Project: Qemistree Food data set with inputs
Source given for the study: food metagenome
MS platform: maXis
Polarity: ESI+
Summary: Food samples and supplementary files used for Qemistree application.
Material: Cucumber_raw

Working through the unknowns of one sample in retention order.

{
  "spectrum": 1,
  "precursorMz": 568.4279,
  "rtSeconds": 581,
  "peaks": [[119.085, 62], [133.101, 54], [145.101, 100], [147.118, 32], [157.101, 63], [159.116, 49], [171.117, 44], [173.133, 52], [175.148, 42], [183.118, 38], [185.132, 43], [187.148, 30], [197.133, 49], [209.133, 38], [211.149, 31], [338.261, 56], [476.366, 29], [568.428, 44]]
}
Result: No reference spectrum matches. Formula: undetermined. Small ions: 171.117 C13H15+, 159.116 C12H15+, 157.101 C12H13+, 147.118 C11H15+, 145.101 C11H13+, 133.101 C10H13+, 119.085 C9H11+.

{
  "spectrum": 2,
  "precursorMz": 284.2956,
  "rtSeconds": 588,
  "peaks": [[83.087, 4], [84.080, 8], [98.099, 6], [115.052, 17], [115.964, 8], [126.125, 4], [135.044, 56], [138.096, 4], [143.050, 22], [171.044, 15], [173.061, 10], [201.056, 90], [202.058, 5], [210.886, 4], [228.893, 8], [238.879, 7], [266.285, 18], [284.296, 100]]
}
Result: Tentative composition C18H38NO+. This scan alone may not settle the call. Some main peaks are unassigned, so the spectrum may be mixed.

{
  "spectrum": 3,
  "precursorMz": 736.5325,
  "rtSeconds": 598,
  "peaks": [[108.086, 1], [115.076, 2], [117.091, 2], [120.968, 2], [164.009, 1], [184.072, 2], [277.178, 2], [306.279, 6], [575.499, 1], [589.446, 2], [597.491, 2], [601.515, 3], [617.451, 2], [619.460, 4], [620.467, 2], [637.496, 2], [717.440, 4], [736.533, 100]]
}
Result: Tentatively the lipid HexCer 34:2;O3 (C40H75NO9, [M+Na]+). This ion alone may not settle the call.

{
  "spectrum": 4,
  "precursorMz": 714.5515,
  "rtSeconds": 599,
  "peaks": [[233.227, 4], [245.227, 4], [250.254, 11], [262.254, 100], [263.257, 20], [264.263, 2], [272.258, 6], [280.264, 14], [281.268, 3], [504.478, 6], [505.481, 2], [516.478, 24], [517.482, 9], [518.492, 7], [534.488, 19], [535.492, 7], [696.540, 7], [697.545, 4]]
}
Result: Peaks explained: 696.540 C40H74NO8+, 534.488 C34H64NO3+, 516.478 C34H62NO2+, 280.264 C18H34NO+, 262.254 C18H32N+, 250.254 C17H32N+. Tentatively the lipid HexCer 34:2;O3 (C40H75NO9, [M+H]+).

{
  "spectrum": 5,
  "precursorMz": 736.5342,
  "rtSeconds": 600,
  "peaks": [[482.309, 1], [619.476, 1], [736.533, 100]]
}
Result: Tentatively the lipid HexCer 34:2;O3 (C40H75NO9, [M+Na]+). This ion alone may not settle the call.

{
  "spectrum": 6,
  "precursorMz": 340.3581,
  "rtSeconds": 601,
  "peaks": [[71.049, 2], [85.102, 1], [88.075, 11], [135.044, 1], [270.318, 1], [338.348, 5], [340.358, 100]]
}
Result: Main product ions: 88.075 C4H10NO+, 71.049 C4H7O+. C22H46NO+; most likely C22H45NO as [M+H]+. No structure assigned.
Structure candidates for C22H45NO [M+H]+, most likely first: N-octadecylbutanamide, CCCCCCCCCCCCCCCCCCNC(=O)CCC (0.18); Docosanamide, CCCCCCCCCCCCCCCCCCCCCC(N)=O (0.03); 4-octadecylmorpholine, CCCCCCCCCCCCCCCCCCN1CCOCC1 (0.03); not listed (0.76)

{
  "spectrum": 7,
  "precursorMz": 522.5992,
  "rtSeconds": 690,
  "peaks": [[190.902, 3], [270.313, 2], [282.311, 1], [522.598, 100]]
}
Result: Tentative composition C36H76N+.

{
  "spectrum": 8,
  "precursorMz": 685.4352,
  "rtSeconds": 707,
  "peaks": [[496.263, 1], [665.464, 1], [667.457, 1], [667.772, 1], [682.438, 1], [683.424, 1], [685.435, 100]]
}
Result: Tentative composition C42H63NaO4P+. This ion alone may not settle the call.

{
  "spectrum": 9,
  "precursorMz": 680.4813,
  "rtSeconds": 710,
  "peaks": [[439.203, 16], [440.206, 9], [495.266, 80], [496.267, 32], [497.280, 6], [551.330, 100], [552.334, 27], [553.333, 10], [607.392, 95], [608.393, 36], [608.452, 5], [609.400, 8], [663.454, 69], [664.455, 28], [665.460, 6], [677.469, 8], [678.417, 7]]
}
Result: Fragments: 607.392 C38H56O4P+, 551.330 C34H48O4P+. Likely Tris(2,4-di-tert-butylphenyl)phosphate, CC(C)(C)c1ccc(OP(=O)(Oc2ccc(C(C)(C)C)cc2C(C)(C)C)Oc2ccc(C(C)(C)C)cc2C(C)(C)C)c(C(C)(C)C)c1 (C42H63O4P, [M+NH4]+). Class: Organic phosphoric acids and derivatives.
Structure candidates for C42H63O4P [M+NH4]+, most likely first: Tris(2,4-di-tert-butylphenyl)phosphate, CC(C)(C)c1ccc(OP(=O)(Oc2ccc(C(C)(C)C)cc2C(C)(C)C)Oc2ccc(C(C)(C)C)cc2C(C)(C)C)c(C(C)(C)C)c1 (0.80); not listed (0.20)

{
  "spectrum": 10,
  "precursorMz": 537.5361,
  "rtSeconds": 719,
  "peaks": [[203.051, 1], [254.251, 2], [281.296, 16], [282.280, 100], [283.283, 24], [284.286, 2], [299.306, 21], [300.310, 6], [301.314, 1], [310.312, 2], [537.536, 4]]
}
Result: [M+H]+ of C34H68N2O2; a weak lead is N-[2-(hexadecanoylamino)ethyl]hexadecanamide, CCCCCCCCCCCCCCCC(=O)NCCNC(=O)CCCCCCCCCCCCCCC or something close to it. Class: Fatty Acyls.
Structure candidates for C34H68N2O2 [M+H]+, most likely first: N-[2-(hexadecanoylamino)ethyl]hexadecanamide, CCCCCCCCCCCCCCCC(=O)NCCNC(=O)CCCCCCCCCCCCCCC (0.68); not listed (0.32)

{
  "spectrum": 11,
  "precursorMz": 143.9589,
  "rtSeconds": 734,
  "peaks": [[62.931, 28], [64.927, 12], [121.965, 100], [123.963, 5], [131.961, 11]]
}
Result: Likely inorganic or metal-containing ion.

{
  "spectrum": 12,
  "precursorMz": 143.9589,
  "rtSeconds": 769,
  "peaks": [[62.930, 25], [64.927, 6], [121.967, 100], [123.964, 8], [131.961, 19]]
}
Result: Likely inorganic or metal-containing ion.

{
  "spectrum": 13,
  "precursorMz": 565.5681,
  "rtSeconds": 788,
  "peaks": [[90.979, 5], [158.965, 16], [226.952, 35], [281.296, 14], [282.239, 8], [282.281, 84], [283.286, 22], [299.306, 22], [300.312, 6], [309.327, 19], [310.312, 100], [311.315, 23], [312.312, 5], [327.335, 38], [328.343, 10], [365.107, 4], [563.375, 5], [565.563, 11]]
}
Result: Peaks explained: 327.335 C20H43N2O+, 310.312 C20H40NO+, 309.327 C20H41N2+, 299.306 C18H39N2O+, 281.296 C18H37N2+. Likely N-[2-(hexadecanoylamino)ethyl]octadecanamide, CCCCCCCCCCCCCCCCCC(=O)NCCNC(=O)CCCCCCCCCCCCCCC or a close isomer (C36H72N2O2, [M+H]+).
Structure candidates for C36H72N2O2 [M+H]+, most likely first: N-[2-(hexadecanoylamino)ethyl]octadecanamide, CCCCCCCCCCCCCCCCCC(=O)NCCNC(=O)CCCCCCCCCCCCCCC (0.72); not listed (0.28)

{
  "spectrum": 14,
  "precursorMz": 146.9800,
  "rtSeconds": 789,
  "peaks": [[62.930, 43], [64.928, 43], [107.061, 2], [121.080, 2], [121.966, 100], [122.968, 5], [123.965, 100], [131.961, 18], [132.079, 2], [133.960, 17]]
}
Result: Likely inorganic or metal-containing ion.
